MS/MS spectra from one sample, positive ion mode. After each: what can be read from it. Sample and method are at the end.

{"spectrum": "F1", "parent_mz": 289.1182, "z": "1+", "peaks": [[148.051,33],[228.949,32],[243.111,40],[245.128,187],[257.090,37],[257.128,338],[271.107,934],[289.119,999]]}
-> Precursor loses H2O to 271.107, CO2 to 245.128. Formula candidates: C15H17N2O4+ (58% of fragment height). Top candidate: [M+H]+ of C15H16N2O4. Assuming C15H17N2O4+: fragments: 271.107 C15H15N2O3+, 245.128 C14H17N2O2+, 243.111 C14H15N2O2+. It comes off at 3.9 min.

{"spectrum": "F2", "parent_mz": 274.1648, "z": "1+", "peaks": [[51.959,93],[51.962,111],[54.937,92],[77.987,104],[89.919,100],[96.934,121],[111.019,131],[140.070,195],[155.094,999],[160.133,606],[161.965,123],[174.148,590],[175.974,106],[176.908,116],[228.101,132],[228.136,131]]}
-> Small ions: 174.148 C9H20NO2+, 160.133 C8H18NO2+, 140.070 C7H10NO2+. Formula candidates: C13H24NO5+ (43% of fragment height). It comes off at 4.8 min.

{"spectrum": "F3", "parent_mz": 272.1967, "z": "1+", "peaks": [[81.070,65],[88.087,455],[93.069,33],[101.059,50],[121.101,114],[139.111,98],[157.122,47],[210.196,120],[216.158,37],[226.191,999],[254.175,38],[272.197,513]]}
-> Ion formula probably C13H26N3O3+. Estimated probability 0.83. It comes off at 4.0 min.
Fragment ions: 272.197 = C13H26N3O3+ (precursor); 226.191 = C12H24N3O+ (loss of CH2O2); 210.196 = C12H24N3+ (loss of CH2O3); 157.122 = C9H17O2+; 139.111 = C9H15O+; 121.101 = C9H13+; 101.059 = C5H9O2+; 88.087 = C3H10N3+; 81.070 = C6H9+

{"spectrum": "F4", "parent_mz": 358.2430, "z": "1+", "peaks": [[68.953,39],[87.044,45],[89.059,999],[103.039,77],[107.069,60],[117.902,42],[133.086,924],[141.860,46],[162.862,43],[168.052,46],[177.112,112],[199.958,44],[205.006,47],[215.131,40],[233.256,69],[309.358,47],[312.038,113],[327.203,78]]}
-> Small ions: 133.086 C6H13O3+, 103.039 C4H7O3+, 89.059 C4H9O2+. Possible markers: 133.086 (polyethylene glycol unit), 89.059 (polyethylene glycol unit). It comes off at 4.2 min.

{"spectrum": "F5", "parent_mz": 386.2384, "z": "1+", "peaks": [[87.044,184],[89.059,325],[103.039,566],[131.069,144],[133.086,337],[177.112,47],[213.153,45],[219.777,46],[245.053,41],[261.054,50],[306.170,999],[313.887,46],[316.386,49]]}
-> C16H36NO9+; most likely C16H32O9 as [M+NH4]+. No structure assigned. A better scan would help confirm this. Estimated probability 0.76. It comes off at 4.6 min.
Fragment ions: 177.112 = C8H17O4+; 133.086 = C6H13O3+; 131.069 = C6H11O3+; 103.039 = C4H7O3+; 89.059 = C4H9O2+; 87.044 = C4H7O2+
Ranked candidates for C16H32O9 [M+NH4]+: COCCOCCOCCOCCOCCOCCOCC(=O)OC: 0.36; COCCOCCOCCOCCOCCOCCOCCC(=O)O: 0.06; none of these: 0.58

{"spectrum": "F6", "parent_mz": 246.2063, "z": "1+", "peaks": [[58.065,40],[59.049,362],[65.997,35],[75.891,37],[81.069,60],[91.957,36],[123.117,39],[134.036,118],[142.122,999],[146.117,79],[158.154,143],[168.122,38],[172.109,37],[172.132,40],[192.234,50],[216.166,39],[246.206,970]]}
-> C13H28NO3+; most likely C13H27NO3 as [M+H]+. No structure assigned. Estimated probability 0.83. It comes off at 4.7 min.
Fragment ions: 246.206 = C13H28NO3+ (precursor); 158.154 = C9H20NO+ (loss of C4H8O2); 146.117 = C7H16NO2+; 142.122 = C8H16NO+; 81.069 = C6H9+; 59.049 = C3H7O+; 58.065 = C3H8N+
Ranked candidates for C13H27NO3 [M+H]+: CC(C)(O)CON1C(C)(C)CC(O)CC1(C)C: 0.50; none of these: 0.50

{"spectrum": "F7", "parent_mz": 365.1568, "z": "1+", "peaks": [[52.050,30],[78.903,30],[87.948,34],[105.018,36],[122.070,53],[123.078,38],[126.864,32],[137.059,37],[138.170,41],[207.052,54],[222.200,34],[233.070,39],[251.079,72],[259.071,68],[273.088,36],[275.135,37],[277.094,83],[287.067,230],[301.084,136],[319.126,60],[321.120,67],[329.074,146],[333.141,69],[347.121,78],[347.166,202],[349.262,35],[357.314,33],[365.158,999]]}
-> Small ions: 122.070 C6H8N3+, 105.018 C3H5O4+. It comes off at 4.4 min.

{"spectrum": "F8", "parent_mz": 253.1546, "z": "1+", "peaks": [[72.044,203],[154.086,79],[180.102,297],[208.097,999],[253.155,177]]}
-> C13H21N2O3+; most likely C13H20N2O3 as [M+H]+. No structure assigned. Estimated probability 0.76. It comes off at 3.8 min.
Fragment ions: 253.155 = C13H21N2O3+ (precursor); 208.097 = C11H14NO3+ (loss of C2H7N); 180.102 = C10H14NO2+ (loss of C3H7NO); 154.086 = C8H12NO2+ (loss of C5H9NO); 72.044 = C3H6NO+
Ranked candidates for C13H20N2O3 [M+H]+: COc1ccc(OC(=O)N(C)C)c(CN(C)C)c1: 0.06; COc1ccc(CN(C)C)c(OC(=O)N(C)C)c1: 0.04; none of these: 0.90

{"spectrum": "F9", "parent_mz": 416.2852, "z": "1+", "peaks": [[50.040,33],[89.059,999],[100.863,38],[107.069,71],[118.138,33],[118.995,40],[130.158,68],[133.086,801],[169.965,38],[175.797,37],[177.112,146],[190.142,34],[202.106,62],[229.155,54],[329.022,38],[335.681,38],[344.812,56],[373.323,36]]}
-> C18H42NO9+; most likely C18H38O9 as [M+NH4]+. No structure assigned. Likely class: Organooxygen compounds. Estimated probability 0.78. It comes off at 4.7 min.
Fragment ions: 177.112 = C8H17O4+; 133.086 = C6H13O3+; 107.069 = C4H11O3+; 89.059 = C4H9O2+
Ranked candidates for C18H38O9 [M+NH4]+: 3,6,9,12,15,18,21,24-octaoxahexacosan-1-ol, CCOCCOCCOCCOCCOCCOCCOCCOCCO: 0.41; none of these: 0.59

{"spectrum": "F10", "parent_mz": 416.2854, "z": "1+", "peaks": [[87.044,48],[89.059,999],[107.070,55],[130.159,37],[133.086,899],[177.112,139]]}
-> C18H42NO9+; most likely C18H38O9 as [M+NH4]+. No structure assigned. Likely class: Organooxygen compounds. Estimated probability 0.81. It comes off at 4.7 min.
Fragment ions: 177.112 = C8H17O4+; 133.086 = C6H13O3+; 107.070 = C4H11O3+; 89.059 = C4H9O2+; 87.044 = C4H7O2+
Ranked candidates for C18H38O9 [M+NH4]+: 3,6,9,12,15,18,21,24-octaoxahexacosan-1-ol, CCOCCOCCOCCOCCOCCOCCOCCOCCO: 0.41; none of these: 0.59

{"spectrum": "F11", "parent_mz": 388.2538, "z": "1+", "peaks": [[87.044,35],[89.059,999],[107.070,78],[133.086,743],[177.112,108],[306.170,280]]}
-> Likely Octaethylene glycol, OCCOCCOCCOCCOCCOCCOCCOCCO (C16H34O9, [M+NH4]+). Likely class: Organooxygen compounds. Estimated probability 0.89. It comes off at 4.7 min.
Fragment ions: 177.112 = C8H17O4+; 133.086 = C6H13O3+; 107.070 = C4H11O3+; 89.059 = C4H9O2+
Ranked candidates for C16H34O9 [M+NH4]+: Octaethylene glycol, OCCOCCOCCOCCOCCOCCOCCOCCO: 0.89; none of these: 0.11

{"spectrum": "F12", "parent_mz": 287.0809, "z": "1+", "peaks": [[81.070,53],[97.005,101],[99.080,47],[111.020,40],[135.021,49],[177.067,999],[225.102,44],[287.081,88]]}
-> Likely CCC1(COP(C)(=O)OC)COP(C)(=O)OC1 (C9H20O6P2, [M+H]+). Likely class: Organooxygen compounds. Estimated probability 0.77. It comes off at 4.7 min.
Fragment ions: 287.081 = C9H21O6P2+ (precursor); 177.067 = C7H14O3P+; 135.021 = C4H8O3P+; 111.020 = C2H8O3P+; 99.080 = C6H11O+; 97.005 = CH6O3P+; 81.070 = C6H9+
Ranked candidates for C9H20O6P2 [M+H]+: CCC1(COP(C)(=O)OC)COP(C)(=O)OC1: 0.77; none of these: 0.23

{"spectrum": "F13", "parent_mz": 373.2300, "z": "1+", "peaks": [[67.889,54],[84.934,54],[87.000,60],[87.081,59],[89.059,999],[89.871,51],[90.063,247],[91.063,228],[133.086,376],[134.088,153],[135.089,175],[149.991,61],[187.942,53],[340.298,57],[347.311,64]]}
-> Small ions: 133.086 C6H13O3+, 89.059 C4H9O2+, 87.081 C5H11O+. Possible markers: 133.086 (polyethylene glycol unit), 89.059 (polyethylene glycol unit). It comes off at 5.0 min.

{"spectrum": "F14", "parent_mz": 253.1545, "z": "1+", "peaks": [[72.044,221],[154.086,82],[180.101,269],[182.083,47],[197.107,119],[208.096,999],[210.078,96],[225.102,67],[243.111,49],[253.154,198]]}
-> C13H21N2O3+; most likely C13H20N2O3 as [M+H]+. No structure assigned. Estimated probability 0.74. It comes off at 4.0 min.
Fragment ions: 253.154 = C13H21N2O3+ (precursor); 208.096 = C11H14NO3+ (loss of C2H7N); 180.101 = C10H14NO2+ (loss of C3H7NO); 154.086 = C8H12NO2+ (loss of C5H9NO); 72.044 = C3H6NO+
Ranked candidates for C13H20N2O3 [M+H]+: COc1ccc(OC(=O)N(C)C)c(CN(C)C)c1: 0.06; COc1ccc(CN(C)C)c(OC(=O)N(C)C)c1: 0.04; none of these: 0.90

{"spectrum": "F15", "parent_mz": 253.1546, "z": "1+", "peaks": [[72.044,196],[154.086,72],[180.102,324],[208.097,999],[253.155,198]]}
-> C13H21N2O3+; most likely C13H20N2O3 as [M+H]+. No structure assigned. Estimated probability 0.76. It comes off at 4.0 min.
Fragment ions: 253.155 = C13H21N2O3+ (precursor); 208.097 = C11H14NO3+ (loss of C2H7N); 180.102 = C10H14NO2+ (loss of C3H7NO); 154.086 = C8H12NO2+ (loss of C5H9NO); 72.044 = C3H6NO+
Ranked candidates for C13H20N2O3 [M+H]+: COc1ccc(OC(=O)N(C)C)c(CN(C)C)c1: 0.06; COc1ccc(CN(C)C)c(OC(=O)N(C)C)c1: 0.04; none of these: 0.90

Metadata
Source given for the study: environmental samples
Mass spectrometer: Q Exactive
Preparation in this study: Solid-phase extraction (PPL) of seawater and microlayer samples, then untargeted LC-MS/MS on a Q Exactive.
Run details: extract: solid-phase extraction (PPL); material: sea surface microlayer; setting: seaspray mesocosm
Study: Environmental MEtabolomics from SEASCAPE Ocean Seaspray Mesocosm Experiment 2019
